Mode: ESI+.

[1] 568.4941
strong (>30%): 326.2685 [C19H36NO3+]
medium (5-30%): 76.0398 [C2H6NO2+] 95.0861 [C7H11+] 97.1007 [C7H13+] 109.1010 [C8H13+] 121.1011 [C9H13+] 123.1161 [C9H15+] 135.1158 [C10H15+] 137.1310 149.1331 177.1636 [C13H21+] 233.2254 [C17H29+] 251.2369 [C17H31O+] 280.2625 [C18H34NO+] 284.2958 327.2726 344.2794 [C19H38NO4+] 552.5337
Annotation: [M+H]+ of C34H65NO5; a weak lead is CC(C)CCCCCCCCCCCC(=O)OC(CCCCCCCCCCCC(C)C)CC(=O)NCC(=O)O or something close to it. Likely class: Carboxylic acids and derivatives. Retention 10.4 min.
Chance of each structure for C34H65NO5 [M+H]+: 0.54 CC(C)CCCCCCCCCCCC(=O)OC(CCCCCCCCCCCC(C)C)CC(=O)NCC(=O)O | 0.05 CCCCCCCCCCCCCCC(CC(=O)NCC(=O)O)OC(=O)CCCCCCCCCCCC(C)C | 0.41 other

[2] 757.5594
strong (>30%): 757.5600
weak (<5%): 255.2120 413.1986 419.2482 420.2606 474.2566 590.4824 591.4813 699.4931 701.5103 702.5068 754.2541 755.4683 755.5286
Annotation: Tentative composition C44H78NaO8+. This ion alone may not settle the call. Retention 10.4 min.

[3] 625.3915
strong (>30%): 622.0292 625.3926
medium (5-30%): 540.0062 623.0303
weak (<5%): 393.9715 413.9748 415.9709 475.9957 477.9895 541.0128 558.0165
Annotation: Ion formula C32H58NaO10+; adduct and structure open. This ion alone may not settle the call. Much of the strong signal is not assigned to this ion. Retention 10.5 min.

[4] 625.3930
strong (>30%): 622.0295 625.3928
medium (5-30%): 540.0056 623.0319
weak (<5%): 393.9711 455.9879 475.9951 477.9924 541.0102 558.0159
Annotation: Ion formula C32H58NaO10+; adduct and structure open. This ion alone may not settle the call. Much of the strong signal is not assigned to this ion. Retention 10.5 min.

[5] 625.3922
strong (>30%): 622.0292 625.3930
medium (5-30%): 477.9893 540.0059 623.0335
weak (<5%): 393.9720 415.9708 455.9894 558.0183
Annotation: Ion formula C32H58NaO10+; adduct and structure open. This ion alone may not settle the call. Much of the strong signal is not assigned to this ion. Retention 10.5 min.

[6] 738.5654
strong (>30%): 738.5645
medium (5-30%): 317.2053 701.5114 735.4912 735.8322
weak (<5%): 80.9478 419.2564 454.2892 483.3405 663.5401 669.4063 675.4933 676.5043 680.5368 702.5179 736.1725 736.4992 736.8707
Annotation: Tentative composition C44H77NNaO6+. This ion alone may not settle the call. Retention 10.7 min.

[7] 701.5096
strong (>30%): 701.5085 [precursor]
medium (5-30%): 419.2531 [C26H36NaO3+] 420.2630 [C26H37NaO3+•]
weak (<5%): 165.0889 [C8H14NaO2+] 356.0690 380.2469 401.2411 699.4168 699.4542 699.5876
Annotation: Tentative composition C44H70NaO5+. This scan alone may not settle the call. Retention 10.8 min.

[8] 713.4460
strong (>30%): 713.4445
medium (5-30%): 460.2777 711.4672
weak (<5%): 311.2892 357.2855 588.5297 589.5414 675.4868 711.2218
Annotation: Tentative composition C37H62N4NaO8+. This scan alone may not settle the call. Retention 10.9 min.

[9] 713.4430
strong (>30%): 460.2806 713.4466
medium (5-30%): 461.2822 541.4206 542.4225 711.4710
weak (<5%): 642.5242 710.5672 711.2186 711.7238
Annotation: Tentative composition C37H62N4NaO8+. This scan alone may not settle the call. Retention 11.0 min.
Chance of each structure for C37H62N4O8 [M+Na]+: 0.37 Veraguamide G, C=CCCCC1OC(=O)C(C(C)C)N(C)C(=O)C2CCCN2C(=O)C(C(C)CC)OC(=O)C(C(C)C)N(C)C(=O)C(C(C)C)N=C(O)C1C | 0.63 other

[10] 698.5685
strong (>30%): 323.2761 341.2822 [C24H37O+] 416.3143 [C26H42NO3+]
medium (5-30%): 135.1170 [C10H15+] 149.1331 163.1476 [C12H19+] 203.1787 [C15H23+] 217.1942 [C16H25+] 229.1953 [C17H25+] 287.1986 327.2339 342.2881 417.3161 541.4321 695.2260 695.4816 695.5316 696.5576
Annotation: [M+H]+ of C44H75NO5; a weak lead is CCCCCCCCC=CCCCCCCCC(=O)OC1CCC2(C)C(CCC3C2CCC2(C)C(C(C)CCC(=O)NCC(=O)O)CCC32)C1 or something close to it. Likely class: Steroids and steroid derivatives. Retention 11.0 min.
Chance of each structure for C44H75NO5 [M+H]+: 0.62 CCCCCCCCC=CCCCCCCCC(=O)OC1CCC2(C)C(CCC3C2CCC2(C)C(C(C)CCC(=O)NCC(=O)O)CCC32)C1 | 0.38 other

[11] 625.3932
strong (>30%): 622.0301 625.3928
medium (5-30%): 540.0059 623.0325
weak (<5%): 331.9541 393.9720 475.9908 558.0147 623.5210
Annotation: Tentative composition C32H58NaO10+. This ion alone may not settle the call. Much of the strong signal is not assigned to this ion. Retention 11.3 min.

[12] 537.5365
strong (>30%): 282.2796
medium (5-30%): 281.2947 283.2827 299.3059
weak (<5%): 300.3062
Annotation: Ion formula C34H69N2O2+; adduct and structure open. Retention 11.4 min.

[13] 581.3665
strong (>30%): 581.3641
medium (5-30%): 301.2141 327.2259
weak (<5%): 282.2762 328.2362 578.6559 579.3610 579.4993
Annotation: Ion formula C30H54NaO9+; adduct and structure open. This ion alone may not settle the call. Retention 11.4 min.

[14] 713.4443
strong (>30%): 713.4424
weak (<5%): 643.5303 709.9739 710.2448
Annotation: Ion formula C36H66NaO12+; adduct and structure open. This ion alone may not settle the call. Retention 11.6 min.

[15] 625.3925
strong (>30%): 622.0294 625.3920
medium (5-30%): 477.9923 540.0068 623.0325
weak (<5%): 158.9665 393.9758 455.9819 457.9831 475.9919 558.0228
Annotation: Tentative composition C32H58NaO10+. This ion alone may not settle the call. Retention 11.7 min.

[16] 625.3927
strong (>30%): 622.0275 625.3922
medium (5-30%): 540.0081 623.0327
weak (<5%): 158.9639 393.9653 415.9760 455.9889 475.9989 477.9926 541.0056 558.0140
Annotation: Tentative composition C32H58NaO10+. This ion alone may not settle the call. Retention 11.8 min.

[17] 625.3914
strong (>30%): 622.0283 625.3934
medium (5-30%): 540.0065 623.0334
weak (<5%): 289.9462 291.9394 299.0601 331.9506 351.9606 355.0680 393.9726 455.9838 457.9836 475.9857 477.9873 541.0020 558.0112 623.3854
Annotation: Tentative composition C32H58NaO10+. This ion alone may not settle the call. Retention 11.8 min.

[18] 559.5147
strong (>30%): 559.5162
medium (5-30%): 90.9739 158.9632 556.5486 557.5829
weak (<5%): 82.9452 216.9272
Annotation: Reads as inorganic or metal-containing ion. This scan alone may not settle the call. Retention 12.0 min.

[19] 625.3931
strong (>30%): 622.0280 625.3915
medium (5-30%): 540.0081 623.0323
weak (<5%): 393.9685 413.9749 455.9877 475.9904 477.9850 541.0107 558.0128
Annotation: Ion formula C32H58NaO10+; adduct and structure open. This ion alone may not settle the call. Much of the strong signal is not assigned to this ion. Retention 12.0 min.

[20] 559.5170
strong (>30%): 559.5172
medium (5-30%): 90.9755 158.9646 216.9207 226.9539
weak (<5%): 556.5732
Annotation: Reads as inorganic or metal-containing ion. Retention 12.1 min.

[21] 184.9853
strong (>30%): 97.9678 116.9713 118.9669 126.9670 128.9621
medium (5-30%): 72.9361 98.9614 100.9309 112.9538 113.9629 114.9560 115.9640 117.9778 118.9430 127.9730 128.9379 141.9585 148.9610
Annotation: Reads as inorganic or metal-containing ion. Retention 12.2 min.

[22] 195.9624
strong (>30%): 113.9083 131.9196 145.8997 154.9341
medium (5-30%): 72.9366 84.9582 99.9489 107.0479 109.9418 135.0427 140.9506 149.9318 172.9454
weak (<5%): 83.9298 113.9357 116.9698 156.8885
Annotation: Reads as inorganic or metal-containing ion. Retention 12.3 min.

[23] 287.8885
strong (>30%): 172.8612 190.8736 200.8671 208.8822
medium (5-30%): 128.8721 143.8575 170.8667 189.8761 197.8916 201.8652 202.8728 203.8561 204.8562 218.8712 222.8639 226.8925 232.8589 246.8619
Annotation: Reads as inorganic or metal-containing ion. Retention 12.4 min.

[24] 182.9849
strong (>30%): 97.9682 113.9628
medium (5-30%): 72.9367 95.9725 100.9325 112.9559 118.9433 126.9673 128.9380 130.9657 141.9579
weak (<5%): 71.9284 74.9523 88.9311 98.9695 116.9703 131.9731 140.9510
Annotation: Reads as inorganic or metal-containing ion. Retention 12.4 min.

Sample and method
Species: Homo sapiens
MS platform: maXis
Preparation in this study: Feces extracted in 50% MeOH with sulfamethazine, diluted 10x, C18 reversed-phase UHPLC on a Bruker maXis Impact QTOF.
Method: C18 RP-UHPLC, Bruker maXis Impact
Clinical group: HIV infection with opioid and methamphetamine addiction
Extract: 50% methanol
Material: feces
Treatment: no buffer
Dataset: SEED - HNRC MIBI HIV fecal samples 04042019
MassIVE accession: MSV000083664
